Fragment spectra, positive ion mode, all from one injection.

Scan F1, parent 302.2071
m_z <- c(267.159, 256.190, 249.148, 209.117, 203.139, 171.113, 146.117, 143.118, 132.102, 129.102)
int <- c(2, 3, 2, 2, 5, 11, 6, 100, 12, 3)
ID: By mass alone: 171.113 C8H15N2O2+, 146.117 C7H16NO2+, 143.118 C7H15N2O+, 132.102 C6H14NO2+. tR 2.3 min.

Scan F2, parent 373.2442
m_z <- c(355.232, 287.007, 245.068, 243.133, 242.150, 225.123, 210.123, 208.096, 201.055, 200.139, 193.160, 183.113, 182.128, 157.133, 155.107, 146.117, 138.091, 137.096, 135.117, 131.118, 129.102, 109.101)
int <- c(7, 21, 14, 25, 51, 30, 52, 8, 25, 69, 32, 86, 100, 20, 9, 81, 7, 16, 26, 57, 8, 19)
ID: By mass alone: 157.133 C8H17N2O+, 155.107 C9H15O2+, 146.117 C7H16NO2+, 138.091 C8H12NO+, 137.096 C9H13O+, 135.117 C10H15+, 131.118 C6H15N2O+, 129.102 C6H13N2O+, 109.101 C8H13+. tR 2.3 min.

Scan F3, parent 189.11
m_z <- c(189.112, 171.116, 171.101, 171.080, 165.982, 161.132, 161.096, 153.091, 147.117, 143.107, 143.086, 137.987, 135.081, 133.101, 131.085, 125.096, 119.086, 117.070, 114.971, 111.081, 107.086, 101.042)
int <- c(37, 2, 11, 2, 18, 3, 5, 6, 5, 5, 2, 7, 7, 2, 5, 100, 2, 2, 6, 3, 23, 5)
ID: No confident match or formula. tR 2.3 min.

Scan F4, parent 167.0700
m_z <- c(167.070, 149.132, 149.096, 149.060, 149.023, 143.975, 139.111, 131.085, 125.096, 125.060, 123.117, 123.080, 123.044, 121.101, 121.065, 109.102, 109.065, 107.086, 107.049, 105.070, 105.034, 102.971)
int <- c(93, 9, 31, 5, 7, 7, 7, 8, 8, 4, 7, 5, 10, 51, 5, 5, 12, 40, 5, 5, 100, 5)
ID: By mass alone: 123.044 C7H7O2+, 109.065 C7H9O+, 107.086 C8H11+, 105.070 C8H9+. tR 2.3 min.

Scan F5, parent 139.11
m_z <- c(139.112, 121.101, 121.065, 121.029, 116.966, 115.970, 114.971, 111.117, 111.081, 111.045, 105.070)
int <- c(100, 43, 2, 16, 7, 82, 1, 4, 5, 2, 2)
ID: No annotation. tR 2.4 min.

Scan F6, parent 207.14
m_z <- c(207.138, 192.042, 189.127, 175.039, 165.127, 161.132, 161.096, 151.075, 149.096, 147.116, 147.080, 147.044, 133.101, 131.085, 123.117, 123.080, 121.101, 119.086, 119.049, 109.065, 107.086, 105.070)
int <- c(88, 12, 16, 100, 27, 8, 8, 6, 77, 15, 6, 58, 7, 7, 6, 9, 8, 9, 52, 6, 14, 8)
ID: By mass alone: 119.086 C9H11+, 107.086 C8H11+, 105.070 C8H9+. tR 2.3 min.

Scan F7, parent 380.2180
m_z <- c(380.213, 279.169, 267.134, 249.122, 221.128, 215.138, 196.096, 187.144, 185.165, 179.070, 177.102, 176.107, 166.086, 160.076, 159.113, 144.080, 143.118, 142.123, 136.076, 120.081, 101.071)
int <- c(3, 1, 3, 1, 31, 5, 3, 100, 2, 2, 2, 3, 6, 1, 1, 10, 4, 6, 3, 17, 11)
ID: By mass alone: 144.080 C10H10N+, 142.123 C8H16NO+, 120.081 C8H10N+, 101.071 C4H9N2O+. tR 2.3 min.

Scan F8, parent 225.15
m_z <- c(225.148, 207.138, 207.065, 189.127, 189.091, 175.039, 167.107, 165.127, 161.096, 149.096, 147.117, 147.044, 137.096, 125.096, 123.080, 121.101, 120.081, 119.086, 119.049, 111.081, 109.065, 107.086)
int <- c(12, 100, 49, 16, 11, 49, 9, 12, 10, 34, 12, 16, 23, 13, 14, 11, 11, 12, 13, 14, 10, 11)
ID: By mass alone: 165.127 C11H17O+, 149.096 C10H13O+, 147.117 C11H15+, 137.096 C9H13O+, 125.096 C8H13O+, 123.080 C8H11O+, 119.086 C9H11+, 111.081 C7H11O+, 109.065 C7H9O+, 107.086 C8H11+. tR 2.3 min.

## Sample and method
Listed for the study as a whole: Homo sapiens, Felis catus
MS platform: qExactive
Extract: 70% methanol swab extract
Method: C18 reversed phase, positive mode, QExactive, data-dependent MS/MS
Title: Fermentation Festival Samples GNPS
Tags: Fermentation
